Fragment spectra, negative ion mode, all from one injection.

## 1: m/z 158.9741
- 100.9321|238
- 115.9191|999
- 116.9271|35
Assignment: Reads as inorganic or metal-containing ion. (p = 0.80). Elutes at 10.3 min. Energy setting: 30.

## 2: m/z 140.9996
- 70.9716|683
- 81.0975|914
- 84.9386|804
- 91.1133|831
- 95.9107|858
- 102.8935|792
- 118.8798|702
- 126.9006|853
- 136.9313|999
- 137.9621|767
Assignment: Reads as inorganic or metal-containing ion. (p = 0.65) The spectrum may be mixed. Elutes at 10.3 min. Energy setting: 30.

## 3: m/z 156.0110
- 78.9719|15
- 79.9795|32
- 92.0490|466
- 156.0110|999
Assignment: Tentative formulas, best first: C6H6NO2S-, score 0.80. Top candidate: [M-H]- of C6H7NO2S. Elutes at 10.3 min. Energy setting: 30.

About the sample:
Source: Homo sapiens
Acquired on: Thermo Q Exactive Plus Orbitrap
Study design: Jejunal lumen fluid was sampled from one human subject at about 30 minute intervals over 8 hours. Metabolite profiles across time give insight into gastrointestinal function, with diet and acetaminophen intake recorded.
Sample metadata: time: time point 8; method: CSH, negative mode; material: jejunum lumen supernatant; factor: Time point 8
Project: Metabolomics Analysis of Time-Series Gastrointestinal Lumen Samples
